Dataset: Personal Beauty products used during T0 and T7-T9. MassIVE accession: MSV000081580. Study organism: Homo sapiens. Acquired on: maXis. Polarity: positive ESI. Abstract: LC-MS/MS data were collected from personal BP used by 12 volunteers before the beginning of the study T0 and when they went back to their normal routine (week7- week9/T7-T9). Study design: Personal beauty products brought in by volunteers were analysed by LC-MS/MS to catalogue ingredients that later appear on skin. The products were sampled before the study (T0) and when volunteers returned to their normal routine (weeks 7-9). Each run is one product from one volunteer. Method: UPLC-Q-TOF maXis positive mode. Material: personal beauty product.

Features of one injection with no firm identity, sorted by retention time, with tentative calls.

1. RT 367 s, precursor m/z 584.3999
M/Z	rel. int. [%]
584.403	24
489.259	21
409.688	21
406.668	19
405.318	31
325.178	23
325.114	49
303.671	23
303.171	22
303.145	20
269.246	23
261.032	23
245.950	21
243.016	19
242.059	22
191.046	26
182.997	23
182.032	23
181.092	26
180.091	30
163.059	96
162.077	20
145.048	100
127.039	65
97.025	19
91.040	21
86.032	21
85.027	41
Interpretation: Ion formula probably C28H58NO11+.

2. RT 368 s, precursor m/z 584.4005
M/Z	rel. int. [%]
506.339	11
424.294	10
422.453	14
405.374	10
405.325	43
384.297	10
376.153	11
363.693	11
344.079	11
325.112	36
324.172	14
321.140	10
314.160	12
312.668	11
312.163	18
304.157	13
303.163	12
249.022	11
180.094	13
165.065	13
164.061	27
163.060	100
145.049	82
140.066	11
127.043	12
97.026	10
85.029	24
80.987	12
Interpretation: Ion formula probably C28H58NO11+.
Peaks:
- 405.374 = C27H49O2+
- 314.160 = C15H24NO6+
- 312.163 = C12H26NO8+
- 304.157 = C17H22NO4+
- 163.060 = C6H11O5+
- 145.049 = C6H9O4+
- 85.029 = C4H5O2+

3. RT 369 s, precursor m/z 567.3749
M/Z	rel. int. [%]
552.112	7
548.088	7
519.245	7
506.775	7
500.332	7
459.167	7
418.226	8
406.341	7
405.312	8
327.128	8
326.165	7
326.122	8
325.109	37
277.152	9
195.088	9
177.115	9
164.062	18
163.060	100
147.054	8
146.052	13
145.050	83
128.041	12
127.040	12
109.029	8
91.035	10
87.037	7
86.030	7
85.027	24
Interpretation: Ion formula probably C28H55O11+.
Peaks:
- 327.128 = C12H23O10+
- 195.088 = C7H15O6+
- 163.060 = C6H11O5+
- 145.050 = C6H9O4+
- 109.029 = C6H5O2+
- 85.027 = C4H5O2+
Chance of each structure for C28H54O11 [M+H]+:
- CCCCCCCCCCCCCCCCOC1OC(CO)C(OC2OC(CO)C(O)C(O)C2O)C(O)C1O: 0.29
- CCCCCCCCCCCCCCCCOC1OC(COC2OC(CO)C(O)C(O)C2O)C(O)C(O)C1O: 0.07
- CCCCCCCCCCCCCCCCOC1OC(CO)C(O)C(O)C1OC1OC(CO)C(O)C(O)C1O: 0.07
- CCCCCCCCC(CCCCCC)COC1OC(CO)C(OC2OC(CO)C(O)C(O)C2O)C(O)C1O: 0.04
- other: 0.53

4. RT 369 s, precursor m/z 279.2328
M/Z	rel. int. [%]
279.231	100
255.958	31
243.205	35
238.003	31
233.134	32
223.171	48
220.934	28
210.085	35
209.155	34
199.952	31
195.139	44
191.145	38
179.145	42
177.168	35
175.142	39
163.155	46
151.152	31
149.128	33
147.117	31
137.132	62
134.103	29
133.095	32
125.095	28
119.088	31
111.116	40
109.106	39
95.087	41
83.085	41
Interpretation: The ion is C18H31O2+. Some main peaks are unassigned, so the spectrum may be mixed.

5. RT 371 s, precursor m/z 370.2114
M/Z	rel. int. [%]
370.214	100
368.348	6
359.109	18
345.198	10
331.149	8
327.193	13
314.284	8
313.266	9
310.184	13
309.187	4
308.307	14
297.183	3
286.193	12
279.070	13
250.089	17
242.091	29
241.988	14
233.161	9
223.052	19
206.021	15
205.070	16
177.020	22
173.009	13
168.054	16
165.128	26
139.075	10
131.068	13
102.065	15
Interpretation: By mass alone: 165.128 C11H17O+, 102.065 C3H8N3O+.

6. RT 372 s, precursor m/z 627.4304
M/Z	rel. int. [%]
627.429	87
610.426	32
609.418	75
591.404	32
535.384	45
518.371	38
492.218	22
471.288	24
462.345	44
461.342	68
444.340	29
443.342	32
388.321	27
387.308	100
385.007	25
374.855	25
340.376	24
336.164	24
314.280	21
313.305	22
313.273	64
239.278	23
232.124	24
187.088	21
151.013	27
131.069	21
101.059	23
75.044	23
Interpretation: Losses from the precursor: H2O to 609.418. By mass alone: 75.044 C3H7O2+.

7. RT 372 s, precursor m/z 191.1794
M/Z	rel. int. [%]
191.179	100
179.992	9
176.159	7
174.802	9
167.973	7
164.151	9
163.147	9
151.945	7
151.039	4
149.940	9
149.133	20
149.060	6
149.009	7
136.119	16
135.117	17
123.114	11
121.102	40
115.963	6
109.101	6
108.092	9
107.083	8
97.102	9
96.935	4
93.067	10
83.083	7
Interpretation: The ion is C14H23+.

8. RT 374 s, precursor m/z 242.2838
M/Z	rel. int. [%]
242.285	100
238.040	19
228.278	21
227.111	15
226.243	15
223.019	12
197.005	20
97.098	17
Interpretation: Ion formula probably C16H36N+. Some main peaks are unassigned, so the spectrum may be mixed.

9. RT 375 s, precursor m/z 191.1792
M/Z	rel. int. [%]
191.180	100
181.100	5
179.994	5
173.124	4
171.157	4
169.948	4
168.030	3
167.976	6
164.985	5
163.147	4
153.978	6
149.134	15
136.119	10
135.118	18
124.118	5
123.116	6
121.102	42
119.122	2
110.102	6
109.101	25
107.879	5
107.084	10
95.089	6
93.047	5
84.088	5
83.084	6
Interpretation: The ion is C14H23+.

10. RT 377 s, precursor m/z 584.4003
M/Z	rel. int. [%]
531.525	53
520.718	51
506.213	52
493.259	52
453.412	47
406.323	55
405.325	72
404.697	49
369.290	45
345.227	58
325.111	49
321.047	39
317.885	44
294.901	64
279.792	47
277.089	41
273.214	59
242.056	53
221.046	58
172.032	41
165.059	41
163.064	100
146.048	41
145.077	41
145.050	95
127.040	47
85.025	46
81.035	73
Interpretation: The ion is C28H58NO11+. Another ion of the same compound would help confirm this. Some main peaks are unassigned, so the spectrum may be mixed.

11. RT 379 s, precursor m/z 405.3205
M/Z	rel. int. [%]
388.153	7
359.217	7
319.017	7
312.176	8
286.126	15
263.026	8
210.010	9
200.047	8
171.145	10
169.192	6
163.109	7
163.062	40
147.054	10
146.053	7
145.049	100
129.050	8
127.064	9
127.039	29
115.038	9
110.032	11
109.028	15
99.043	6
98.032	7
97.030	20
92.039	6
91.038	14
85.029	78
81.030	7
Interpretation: Ion formula probably C22H45O6+. A better scan would help confirm this.
Peaks:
- 145.049 = C6H9O4+
- 127.039 = C6H7O3+
- 115.038 = C5H7O3+
- 109.028 = C6H5O2+
- 99.043 = C5H7O2+
- 91.038 = C3H7O3+
- 85.029 = C4H5O2+
Chance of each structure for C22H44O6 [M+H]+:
- 2-hexadecoxy-6-(hydroxymethyl)oxane-3,4,5-triol, CCCCCCCCCCCCCCCCOC1OC(CO)C(O)C(O)C1O: 0.24
- 3-hexadecoxy-6-(hydroxymethyl)oxane-2,4,5-triol, CCCCCCCCCCCCCCCCOC1C(O)OC(CO)C(O)C1O: 0.03
- 2-[(1R)-1,2-dihydroxyethyl]-5-hexadecoxyoxolane-3,4-diol, CCCCCCCCCCCCCCCCOC1OC(C(O)CO)C(O)C1O: 0.03
- other: 0.70

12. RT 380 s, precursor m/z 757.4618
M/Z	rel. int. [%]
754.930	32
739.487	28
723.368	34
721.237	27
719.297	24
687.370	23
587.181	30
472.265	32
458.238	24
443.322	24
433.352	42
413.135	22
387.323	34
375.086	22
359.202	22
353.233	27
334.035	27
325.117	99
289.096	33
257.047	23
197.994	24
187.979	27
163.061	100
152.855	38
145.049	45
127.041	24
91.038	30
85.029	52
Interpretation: Losses from the precursor: C12H20O10 to 433.352. By mass alone: 91.038 C3H7O3+, 85.029 C4H5O2+.

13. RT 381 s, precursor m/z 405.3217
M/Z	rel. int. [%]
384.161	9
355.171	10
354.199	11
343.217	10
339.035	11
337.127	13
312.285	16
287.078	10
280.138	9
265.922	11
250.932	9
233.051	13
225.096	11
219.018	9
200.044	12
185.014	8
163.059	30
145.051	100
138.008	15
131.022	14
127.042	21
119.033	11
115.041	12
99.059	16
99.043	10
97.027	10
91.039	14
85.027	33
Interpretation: Likely formula C22H44O6 ([M+H]+, ion C22H45O6+). Likely class: Fatty Acyls.
Peaks:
- 163.059 = C6H11O5+
- 145.051 = C6H9O4+
- 119.033 = C4H7O4+
- 99.043 = C5H7O2+
- 97.027 = C5H5O2+
- 91.039 = C3H7O3+
- 85.027 = C4H5O2+
Chance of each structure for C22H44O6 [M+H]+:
- 2-hexadecoxy-6-(hydroxymethyl)oxane-3,4,5-triol, CCCCCCCCCCCCCCCCOC1OC(CO)C(O)C(O)C1O: 0.38
- 3-hexadecoxy-6-(hydroxymethyl)oxane-2,4,5-triol, CCCCCCCCCCCCCCCCOC1C(O)OC(CO)C(O)C1O: 0.04
- 2-[(1R)-1,2-dihydroxyethyl]-5-hexadecoxyoxolane-3,4-diol, CCCCCCCCCCCCCCCCOC1OC(C(O)CO)C(O)C1O: 0.04
- other: 0.54

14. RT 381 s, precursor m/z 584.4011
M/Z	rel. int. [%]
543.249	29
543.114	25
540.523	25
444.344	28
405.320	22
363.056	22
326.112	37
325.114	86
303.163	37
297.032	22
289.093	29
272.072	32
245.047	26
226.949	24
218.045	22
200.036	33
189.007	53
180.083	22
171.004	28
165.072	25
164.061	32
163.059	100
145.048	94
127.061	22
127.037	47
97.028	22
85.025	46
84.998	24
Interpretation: Ion formula probably C28H58NO11+.

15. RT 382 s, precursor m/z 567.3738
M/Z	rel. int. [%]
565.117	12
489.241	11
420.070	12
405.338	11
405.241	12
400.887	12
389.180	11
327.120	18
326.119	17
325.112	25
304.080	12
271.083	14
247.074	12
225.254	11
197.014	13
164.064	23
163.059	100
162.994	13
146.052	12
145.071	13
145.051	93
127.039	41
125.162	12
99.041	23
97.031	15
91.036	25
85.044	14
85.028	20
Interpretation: Ion formula probably C28H55O11+. Some main peaks are unassigned, so the spectrum may be mixed.

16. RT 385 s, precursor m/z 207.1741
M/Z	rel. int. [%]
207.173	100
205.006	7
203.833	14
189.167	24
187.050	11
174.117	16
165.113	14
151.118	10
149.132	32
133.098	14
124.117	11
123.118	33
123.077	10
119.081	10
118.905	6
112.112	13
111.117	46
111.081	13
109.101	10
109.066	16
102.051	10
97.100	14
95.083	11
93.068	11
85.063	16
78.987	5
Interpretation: Likely formula C14H22O ([M+H]+, ion C14H23O+).

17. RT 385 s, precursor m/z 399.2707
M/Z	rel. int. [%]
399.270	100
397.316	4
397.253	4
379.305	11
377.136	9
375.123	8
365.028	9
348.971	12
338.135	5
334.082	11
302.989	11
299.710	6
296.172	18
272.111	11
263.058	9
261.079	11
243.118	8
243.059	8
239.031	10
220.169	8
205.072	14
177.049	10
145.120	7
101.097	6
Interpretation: Ion formula probably C20H40NaO6+. Another ion of the same compound would help confirm this.

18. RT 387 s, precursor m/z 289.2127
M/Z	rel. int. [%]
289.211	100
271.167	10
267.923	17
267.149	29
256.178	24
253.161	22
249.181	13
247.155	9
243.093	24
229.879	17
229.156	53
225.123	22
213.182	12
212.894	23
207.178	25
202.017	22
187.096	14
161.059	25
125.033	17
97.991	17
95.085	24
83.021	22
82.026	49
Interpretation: Ion formula probably C17H30NaO2+. Another ion of the same compound would help confirm this. Some main peaks are unassigned, so the spectrum may be mixed.

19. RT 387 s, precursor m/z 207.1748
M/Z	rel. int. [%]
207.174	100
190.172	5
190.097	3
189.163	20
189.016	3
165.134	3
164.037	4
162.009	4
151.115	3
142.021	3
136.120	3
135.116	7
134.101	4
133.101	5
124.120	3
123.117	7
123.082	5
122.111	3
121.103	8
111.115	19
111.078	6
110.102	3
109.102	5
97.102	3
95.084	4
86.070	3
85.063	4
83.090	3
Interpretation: Likely formula C14H22O ([M+H]+, ion C14H23O+).
